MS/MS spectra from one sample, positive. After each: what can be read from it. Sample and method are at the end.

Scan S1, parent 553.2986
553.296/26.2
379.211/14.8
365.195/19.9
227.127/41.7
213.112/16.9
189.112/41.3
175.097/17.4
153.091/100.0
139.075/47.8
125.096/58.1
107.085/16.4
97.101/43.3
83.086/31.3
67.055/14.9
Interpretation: Candidate ion formulas, none certain: C29H45O10+, score 0.89. Under C29H45O10+: peaks explained: 379.211 C21H31O6+, 365.195 C20H29O6+, 227.127 C12H19O4+, 213.112 C11H17O4+, 189.112 C9H17O4+, 175.097 C8H15O4+, 153.091 C9H13O2+, 139.075 C8H11O2+, 125.096 C8H13O+, 107.085 C8H11+, 97.101 C7H13+, 83.086 C6H11+, 67.055 C5H7+. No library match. RT = 5.4 min

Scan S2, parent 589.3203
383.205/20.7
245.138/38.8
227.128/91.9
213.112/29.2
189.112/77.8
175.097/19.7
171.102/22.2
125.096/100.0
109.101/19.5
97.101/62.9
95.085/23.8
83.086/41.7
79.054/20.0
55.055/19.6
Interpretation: Tentative composition C29H49O12+. RT = 5.4 min.
Annotated peaks: m/z 245.138 C12H21O5+; m/z 227.128 C12H19O4+; m/z 213.112 C11H17O4+; m/z 189.112 C9H17O4+; m/z 175.097 C8H15O4+; m/z 171.102 C9H15O3+; m/z 125.096 C8H13O+; m/z 109.101 C8H13+; m/z 97.101 C7H13+; m/z 95.085 C7H11+; m/z 83.086 C6H11+; m/z 79.054 C6H7+; m/z 55.055 C4H7+

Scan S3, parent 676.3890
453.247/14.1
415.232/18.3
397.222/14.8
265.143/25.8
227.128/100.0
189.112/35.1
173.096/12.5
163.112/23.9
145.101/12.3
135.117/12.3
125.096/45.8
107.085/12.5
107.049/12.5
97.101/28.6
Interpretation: Candidate ion formulas, none certain: C33H58NO13+, score 0.71. Top candidate: [M+NH4]+ of C33H54O13. Under C33H58NO13+: assigned ions: 453.247 C24H37O8+, 415.232 C21H35O8+, 397.222 C21H33O7+, 265.143 C15H21O4+, 227.128 C12H19O4+, 189.112 C9H17O4+, 173.096 C12H13O+, 163.112 C11H15O+, 145.101 C11H13+, 135.117 C10H15+, 125.096 C8H13O+, 107.085 C8H11+, 107.049 C7H7O+, 97.101 C7H13+. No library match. RT = 5.4 min

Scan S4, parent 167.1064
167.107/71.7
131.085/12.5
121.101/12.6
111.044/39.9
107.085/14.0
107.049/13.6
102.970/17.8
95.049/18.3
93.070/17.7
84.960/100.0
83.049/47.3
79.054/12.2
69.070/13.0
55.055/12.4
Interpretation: Ion C10H15O2+, likely [M+H]+ of C10H14O2; structure open. RT = 5.4 min.
Annotated peaks: m/z 167.107 precursor; m/z 131.085 C10H11+ (2 H2O lost); m/z 121.101 C9H13+ (CH2O2 lost); m/z 111.044 C6H7O2+ (C4H8 lost); m/z 107.085 C8H11+ (C2H4O2 lost); m/z 107.049 C7H7O+ (C3H8O lost); m/z 95.049 C6H7O+ (C4H8O lost); m/z 93.070 C7H9+ (C3H6O2 lost); m/z 83.049 C5H7O+ (C5H8O lost); m/z 79.054 C6H7+ (C4H8O2 lost); m/z 69.070 C5H9+ (C5H6O2 lost); m/z 55.055 C4H7+ (C6H8O2 lost)

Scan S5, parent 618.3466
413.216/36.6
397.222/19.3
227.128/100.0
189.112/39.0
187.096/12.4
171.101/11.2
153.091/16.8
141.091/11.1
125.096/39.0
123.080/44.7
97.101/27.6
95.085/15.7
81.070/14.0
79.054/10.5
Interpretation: Candidate ion formulas, none certain: C30H52NO12+, score 0.74. Under C30H52NO12+: fragments: 413.216 C21H33O8+, 397.222 C21H33O7+, 227.128 C12H19O4+, 189.112 C9H17O4+, 187.096 C9H15O4+, 171.101 C9H15O3+, 153.091 C9H13O2+, 141.091 C8H13O2+, 125.096 C8H13O+, 123.080 C8H11O+, 97.101 C7H13+, 95.085 C7H11+, 81.070 C6H9+, 79.054 C6H7+. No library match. RT = 5.5 min

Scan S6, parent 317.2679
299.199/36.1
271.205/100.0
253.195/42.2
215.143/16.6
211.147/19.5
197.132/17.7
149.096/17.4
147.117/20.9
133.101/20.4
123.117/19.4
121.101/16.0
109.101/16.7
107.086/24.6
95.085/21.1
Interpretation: Tentative composition C18H37O4+. This scan alone may not settle the call. RT = 5.5 min

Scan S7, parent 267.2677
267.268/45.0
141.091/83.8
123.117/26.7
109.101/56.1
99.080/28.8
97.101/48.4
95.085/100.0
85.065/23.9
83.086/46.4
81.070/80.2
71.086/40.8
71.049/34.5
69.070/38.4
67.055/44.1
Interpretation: The ion is C18H35O+. RT = 5.5 min.
Annotated peaks: m/z 267.268 precursor; m/z 123.117 C9H15+ (C9H20O lost); m/z 109.101 C8H13+ (C10H22O lost); m/z 99.080 C6H11O+ (C12H24 lost); m/z 97.101 C7H13+ (C11H22O lost); m/z 95.085 C7H11+ (C11H24O lost); m/z 85.065 C5H9O+ (C13H26 lost); m/z 83.086 C6H11+ (C12H24O lost); m/z 81.070 C6H9+ (C12H26O lost); m/z 71.086 C5H11+ (C13H24O lost); m/z 71.049 C4H7O+ (C14H28 lost); m/z 69.070 C5H9+ (C13H26O lost); m/z 67.055 C5H7+

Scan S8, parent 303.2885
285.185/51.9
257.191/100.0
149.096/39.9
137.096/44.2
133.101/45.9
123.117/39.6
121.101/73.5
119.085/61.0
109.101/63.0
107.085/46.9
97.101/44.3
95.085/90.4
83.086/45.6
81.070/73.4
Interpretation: The ion is C18H39O3+. This ion alone may not settle the call. RT = 5.5 min

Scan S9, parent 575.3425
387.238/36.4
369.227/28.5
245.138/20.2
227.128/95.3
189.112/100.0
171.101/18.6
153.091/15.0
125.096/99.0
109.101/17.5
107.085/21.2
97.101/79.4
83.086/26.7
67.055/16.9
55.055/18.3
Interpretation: Tentative composition C29H51O11+. RT = 5.5 min.
Annotated peaks: m/z 387.238 C20H35O7+ (C9H16O4 lost); m/z 369.227 C20H33O6+; m/z 245.138 C12H21O5+; m/z 227.128 C12H19O4+; m/z 189.112 C9H17O4+; m/z 171.101 C9H15O3+; m/z 153.091 C9H13O2+; m/z 125.096 C8H13O+; m/z 109.101 C8H13+; m/z 107.085 C8H11+; m/z 97.101 C7H13+; m/z 83.086 C6H11+; m/z 67.055 C5H7+; m/z 55.055 C4H7+

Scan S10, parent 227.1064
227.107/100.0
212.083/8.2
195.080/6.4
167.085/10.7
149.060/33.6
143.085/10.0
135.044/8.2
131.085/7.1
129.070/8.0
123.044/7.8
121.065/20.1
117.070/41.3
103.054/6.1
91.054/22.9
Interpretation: Tentatively Pinosylvin methyl ether, COc1cc(O)cc(C=Cc2ccccc2)c1 (C15H14O2, [M+H]+). RT = 5.5 min.
Structure candidates for C15H14O2 [M+H]+, most likely first: Pinosylvin methyl ether, COc1cc(O)cc(C=Cc2ccccc2)c1 65%; C=C1C(OC)=CC(=O)C1C=Cc1ccccc1 4%; 5-methoxy-2-[(E)-2-phenylethenyl]phenol, COc1ccc(C=Cc2ccccc2)c(O)c1 3%; not listed 28%
Annotated peaks: m/z 227.107 precursor; m/z 212.083 C14H12O2+•; m/z 195.080 C14H11O+ (CH4O lost); m/z 167.085 C13H11+ (C2H4O2 lost); m/z 149.060 C9H9O2+ (C6H6 lost); m/z 143.085 C11H11+ (C4H4O2 lost); m/z 135.044 C8H7O2+ (C7H8 lost); m/z 131.085 C10H11+ (C5H4O2 lost); m/z 129.070 C10H9+ (C5H6O2 lost); m/z 123.044 C7H7O2+ (C8H8 lost); m/z 121.065 C8H9O+ (C7H6O lost); m/z 117.070 C9H9+ (C6H6O2 lost); m/z 103.054 C8H7+ (C7H8O2 lost); m/z 91.054 C7H7+ (C8H8O2 lost)

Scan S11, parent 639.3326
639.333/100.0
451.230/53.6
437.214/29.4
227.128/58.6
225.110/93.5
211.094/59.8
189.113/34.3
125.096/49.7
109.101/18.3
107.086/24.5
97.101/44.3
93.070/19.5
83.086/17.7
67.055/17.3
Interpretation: Tentative composition C31H52NaO12+. RT = 5.5 min.
Annotated peaks: m/z 639.333 precursor; m/z 451.230 C22H36NaO8+ (C9H16O4 lost); m/z 437.214 C21H34NaO8+; m/z 227.128 C12H19O4+; m/z 225.110 C10H18NaO4+; m/z 211.094 C9H16NaO4+; m/z 189.113 C9H17O4+; m/z 125.096 C8H13O+; m/z 109.101 C8H13+; m/z 107.086 C8H11+; m/z 97.101 C7H13+; m/z 93.070 C7H9+; m/z 83.086 C6H11+; m/z 67.055 C5H7+

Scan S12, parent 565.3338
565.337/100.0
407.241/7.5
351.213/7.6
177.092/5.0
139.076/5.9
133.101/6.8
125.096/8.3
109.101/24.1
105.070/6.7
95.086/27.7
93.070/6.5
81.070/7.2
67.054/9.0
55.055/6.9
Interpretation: By mass alone: 139.076 C8H11O2+, 133.101 C10H13+, 125.096 C8H13O+, 109.101 C8H13+, 105.070 C8H9+, 95.086 C7H11+, 93.070 C7H9+, 81.070 C6H9+, 67.054 C5H7+, 55.055 C4H7+. No formula scored well. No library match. RT = 5.5 min

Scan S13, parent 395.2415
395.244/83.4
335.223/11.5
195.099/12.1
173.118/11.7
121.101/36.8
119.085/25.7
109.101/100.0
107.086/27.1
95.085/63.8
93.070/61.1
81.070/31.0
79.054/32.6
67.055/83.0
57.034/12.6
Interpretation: Tentative composition C22H35O6+. RT = 5.5 min.
Annotated peaks: m/z 395.244 precursor; m/z 173.118 C9H17O3+; m/z 121.101 C9H13+; m/z 119.085 C9H11+; m/z 109.101 C8H13+; m/z 107.086 C8H11+; m/z 95.085 C7H11+; m/z 93.070 C7H9+; m/z 81.070 C6H9+; m/z 79.054 C6H7+; m/z 67.055 C5H7+; m/z 57.034 C3H5O+

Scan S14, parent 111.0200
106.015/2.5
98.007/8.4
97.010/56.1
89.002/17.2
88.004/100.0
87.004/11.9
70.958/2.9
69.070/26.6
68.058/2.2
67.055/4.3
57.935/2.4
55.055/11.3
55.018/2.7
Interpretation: No formula scored well. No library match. RT = 5.5 min

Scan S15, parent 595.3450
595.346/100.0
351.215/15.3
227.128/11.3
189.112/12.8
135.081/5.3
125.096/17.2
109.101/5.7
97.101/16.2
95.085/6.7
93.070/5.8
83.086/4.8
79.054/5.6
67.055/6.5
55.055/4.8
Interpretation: By mass alone: 125.096 C8H13O+, 109.101 C8H13+, 97.101 C7H13+, 95.085 C7H11+, 93.070 C7H9+, 83.086 C6H11+, 79.054 C6H7+, 67.055 C5H7+, 55.055 C4H7+. Candidate ion formulas, none certain: C30H52NaO10+, score 0.09. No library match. RT = 5.6 min

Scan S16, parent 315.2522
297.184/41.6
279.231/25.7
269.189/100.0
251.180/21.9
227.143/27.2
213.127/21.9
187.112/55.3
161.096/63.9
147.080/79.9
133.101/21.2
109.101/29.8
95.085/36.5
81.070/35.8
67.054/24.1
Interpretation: Tentative composition C18H35O4+. This scan alone may not settle the call. RT = 5.6 min.
Annotated peaks: m/z 161.096 C11H13O+ (C7H22O3 lost); m/z 147.080 C10H11O+ (C8H24O3 lost); m/z 133.101 C10H13+ (C8H22O4 lost); m/z 109.101 C8H13+; m/z 95.085 C7H11+; m/z 81.070 C6H9+; m/z 67.054 C5H7+

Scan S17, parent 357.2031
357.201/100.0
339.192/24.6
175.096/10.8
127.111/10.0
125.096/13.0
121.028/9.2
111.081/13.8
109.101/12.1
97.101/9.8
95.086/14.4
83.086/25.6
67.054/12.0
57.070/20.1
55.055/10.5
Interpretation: Neutral losses: H2O to 339.192. Candidate ion formulas, none certain: C15H34O7P+, score 0.64; C20H30NaO4+, score 0.24. Top candidate: [M+H]+ of C15H33O7P. Under C15H34O7P+: fragments: 339.192 C15H32O6P+, 175.096 C8H15O4+, 127.111 C8H15O+, 125.096 C8H13O+, 121.028 C7H5O2+, 111.081 C7H11O+, 109.101 C8H13+, 97.101 C7H13+, 95.086 C7H11+, 83.086 C6H11+, 67.054 C5H7+, 57.070 C4H9+, 55.055 C4H7+. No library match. RT = 5.6 min

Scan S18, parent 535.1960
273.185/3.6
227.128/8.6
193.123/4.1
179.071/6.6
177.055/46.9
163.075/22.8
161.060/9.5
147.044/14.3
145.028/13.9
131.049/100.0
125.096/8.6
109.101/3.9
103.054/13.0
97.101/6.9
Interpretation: Tentative composition C30H31O9+. RT = 5.6 min.
Annotated peaks: m/z 227.128 C12H19O4+; m/z 193.123 C12H17O2+; m/z 179.071 C10H11O3+; m/z 177.055 C10H9O3+; m/z 163.075 C10H11O2+; m/z 161.060 C10H9O2+; m/z 147.044 C9H7O2+; m/z 145.028 C9H5O2+; m/z 131.049 C9H7O+; m/z 125.096 C8H13O+; m/z 103.054 C8H7+; m/z 97.101 C7H13+

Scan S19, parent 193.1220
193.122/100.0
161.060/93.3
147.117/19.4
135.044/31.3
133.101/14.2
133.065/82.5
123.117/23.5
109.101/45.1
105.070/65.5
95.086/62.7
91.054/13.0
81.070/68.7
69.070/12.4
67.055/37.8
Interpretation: The ion is C12H17O2+. RT = 5.6 min.
Annotated peaks: m/z 193.122 precursor; m/z 147.117 C11H15+ (CH2O2 lost); m/z 135.044 C8H7O2+ (C4H10 lost); m/z 133.101 C10H13+ (C2H4O2 lost); m/z 133.065 C9H9O+ (C3H8O lost); m/z 123.117 C9H15+ (C3H2O2 lost); m/z 109.101 C8H13+ (C4H4O2 lost); m/z 105.070 C8H9+ (C4H8O2 lost); m/z 95.086 C7H11+ (C5H6O2 lost); m/z 91.054 C7H7+ (C5H10O2 lost); m/z 81.070 C6H9+ (C6H8O2 lost); m/z 69.070 C5H9+ (C7H8O2 lost); m/z 67.055 C5H7+ (C7H10O2 lost)

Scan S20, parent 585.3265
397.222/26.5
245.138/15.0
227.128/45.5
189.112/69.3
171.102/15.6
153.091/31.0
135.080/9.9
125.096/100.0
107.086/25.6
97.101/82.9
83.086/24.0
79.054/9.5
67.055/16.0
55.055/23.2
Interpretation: Tentative composition C30H49O11+. RT = 5.6 min.
Annotated peaks: m/z 397.222 C21H33O7+ (C9H16O4 lost); m/z 245.138 C12H21O5+; m/z 227.128 C12H19O4+; m/z 189.112 C9H17O4+; m/z 171.102 C9H15O3+; m/z 153.091 C9H13O2+; m/z 135.080 C9H11O+; m/z 125.096 C8H13O+; m/z 107.086 C8H11+; m/z 97.101 C7H13+; m/z 83.086 C6H11+; m/z 79.054 C6H7+; m/z 67.055 C5H7+; m/z 55.055 C4H7+

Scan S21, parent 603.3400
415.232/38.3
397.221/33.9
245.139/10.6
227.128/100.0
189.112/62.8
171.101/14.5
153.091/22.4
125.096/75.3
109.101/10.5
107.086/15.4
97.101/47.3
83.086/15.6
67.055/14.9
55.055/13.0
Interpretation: By mass alone: 125.096 C8H13O+, 109.101 C8H13+, 107.086 C8H11+, 97.101 C7H13+, 83.086 C6H11+, 67.055 C5H7+, 55.055 C4H7+. No formula scored well. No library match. RT = 5.6 min

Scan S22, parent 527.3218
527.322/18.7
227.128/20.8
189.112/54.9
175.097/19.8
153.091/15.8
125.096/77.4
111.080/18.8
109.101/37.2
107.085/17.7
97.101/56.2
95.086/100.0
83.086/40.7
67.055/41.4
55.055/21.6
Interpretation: By mass alone: 125.096 C8H13O+, 111.080 C7H11O+, 109.101 C8H13+, 107.085 C8H11+, 97.101 C7H13+, 95.086 C7H11+, 83.086 C6H11+, 67.055 C5H7+, 55.055 C4H7+. Candidate ion formulas, none certain: C28H47O9+, score 0.30; C29H43N4O5+, score 0.11. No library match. RT = 5.6 min

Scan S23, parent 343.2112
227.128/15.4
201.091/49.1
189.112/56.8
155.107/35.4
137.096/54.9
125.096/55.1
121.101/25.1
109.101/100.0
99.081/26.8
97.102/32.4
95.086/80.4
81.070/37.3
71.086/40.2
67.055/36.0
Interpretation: Ion C18H31O6+, likely [M+H]+ of C18H30O6; structure open. RT = 5.6 min.
Annotated peaks: m/z 227.128 C12H19O4+ (C6H12O2 lost); m/z 189.112 C9H17O4+ (C9H14O2 lost); m/z 155.107 C9H15O2+ (C9H16O4 lost); m/z 137.096 C9H13O+; m/z 125.096 C8H13O+; m/z 121.101 C9H13+; m/z 109.101 C8H13+; m/z 99.081 C6H11O+; m/z 97.102 C7H13+; m/z 95.086 C7H11+; m/z 81.070 C6H9+; m/z 71.086 C5H11+; m/z 67.055 C5H7+

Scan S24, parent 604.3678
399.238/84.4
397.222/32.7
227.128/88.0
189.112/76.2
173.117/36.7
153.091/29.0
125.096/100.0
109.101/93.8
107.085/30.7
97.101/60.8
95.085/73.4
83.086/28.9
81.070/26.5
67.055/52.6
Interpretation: Tentative composition C30H54NO11+. RT = 5.7 min.
Annotated peaks: m/z 399.238 C21H35O7+; m/z 397.222 C21H33O7+; m/z 227.128 C12H19O4+; m/z 189.112 C9H17O4+; m/z 173.117 C9H17O3+; m/z 153.091 C9H13O2+; m/z 125.096 C8H13O+; m/z 109.101 C8H13+; m/z 107.085 C8H11+; m/z 97.101 C7H13+; m/z 95.085 C7H11+; m/z 83.086 C6H11+; m/z 81.070 C6H9+; m/z 67.055 C5H7+

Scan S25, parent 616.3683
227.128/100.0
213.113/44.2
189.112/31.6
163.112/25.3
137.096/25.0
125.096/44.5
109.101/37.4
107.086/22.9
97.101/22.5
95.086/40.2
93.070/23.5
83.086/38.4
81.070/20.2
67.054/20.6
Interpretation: Tentative composition C31H54NO11+. RT = 5.7 min.
Annotated peaks: m/z 227.128 C12H19O4+; m/z 213.113 C11H17O4+; m/z 189.112 C9H17O4+; m/z 163.112 C11H15O+; m/z 137.096 C9H13O+; m/z 125.096 C8H13O+; m/z 109.101 C8H13+; m/z 107.086 C8H11+; m/z 97.101 C7H13+; m/z 95.086 C7H11+; m/z 93.070 C7H9+; m/z 83.086 C6H11+; m/z 81.070 C6H9+; m/z 67.054 C5H7+

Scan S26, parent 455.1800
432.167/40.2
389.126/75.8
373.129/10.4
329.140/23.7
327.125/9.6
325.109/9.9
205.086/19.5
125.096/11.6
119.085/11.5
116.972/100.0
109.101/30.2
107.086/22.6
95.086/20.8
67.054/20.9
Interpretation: By mass alone: 125.096 C8H13O+, 119.085 C9H11+, 109.101 C8H13+, 107.086 C8H11+, 95.086 C7H11+, 67.054 C5H7+. No formula scored well. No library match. RT = 5.7 min

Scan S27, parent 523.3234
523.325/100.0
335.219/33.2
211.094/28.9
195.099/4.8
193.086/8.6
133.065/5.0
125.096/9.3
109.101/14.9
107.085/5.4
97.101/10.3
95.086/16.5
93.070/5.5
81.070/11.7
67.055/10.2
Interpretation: Ion C27H48NaO8+, likely [M+Na]+ of C27H48O8; structure open. RT = 5.7 min.
Annotated peaks: m/z 523.325 precursor; m/z 335.219 C18H32NaO4+ (C9H16O4 lost); m/z 211.094 C9H16NaO4+; m/z 195.099 C9H16NaO3+; m/z 193.086 C11H13O3+; m/z 133.065 C9H9O+; m/z 125.096 C8H13O+; m/z 109.101 C8H13+; m/z 107.085 C8H11+; m/z 97.101 C7H13+; m/z 95.086 C7H11+; m/z 93.070 C7H9+; m/z 81.070 C6H9+; m/z 67.055 C5H7+

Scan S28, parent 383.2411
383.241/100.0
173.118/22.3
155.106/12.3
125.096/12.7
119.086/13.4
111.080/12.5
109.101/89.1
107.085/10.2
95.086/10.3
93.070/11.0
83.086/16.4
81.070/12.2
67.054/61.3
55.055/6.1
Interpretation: By mass alone: 155.106 C9H15O2+, 125.096 C8H13O+, 119.086 C9H11+, 111.080 C7H11O+, 109.101 C8H13+, 107.085 C8H11+, 95.086 C7H11+, 93.070 C7H9+, 83.086 C6H11+, 81.070 C6H9+, 67.054 C5H7+, 55.055 C4H7+. Candidate ion formulas, none certain: C21H35O6+, score 0.29. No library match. RT = 5.7 min

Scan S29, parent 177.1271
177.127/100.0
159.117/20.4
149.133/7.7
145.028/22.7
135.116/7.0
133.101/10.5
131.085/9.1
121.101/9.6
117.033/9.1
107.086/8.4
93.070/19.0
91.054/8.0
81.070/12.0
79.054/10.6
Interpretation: The ion is C12H17O+. RT = 5.7 min.
Annotated peaks: m/z 177.127 precursor; m/z 159.117 C12H15+ (H2O lost); m/z 149.133 C11H17+ (CO lost); m/z 135.116 C10H15+ (C2H2O lost); m/z 133.101 C10H13+ (C2H4O lost); m/z 131.085 C10H11+ (C2H6O lost); m/z 121.101 C9H13+ (C3H4O lost); m/z 107.086 C8H11+ (C4H6O lost); m/z 93.070 C7H9+ (C5H8O lost); m/z 91.054 C7H7+ (C5H10O lost); m/z 81.070 C6H9+ (C6H8O lost); m/z 79.054 C6H7+ (C6H10O lost)

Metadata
Mass spectrometer: Q Exactive
Preparation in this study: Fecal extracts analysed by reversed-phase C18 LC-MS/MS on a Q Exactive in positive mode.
Run type: medium control
Study: ONR Primary - Rat - fecal
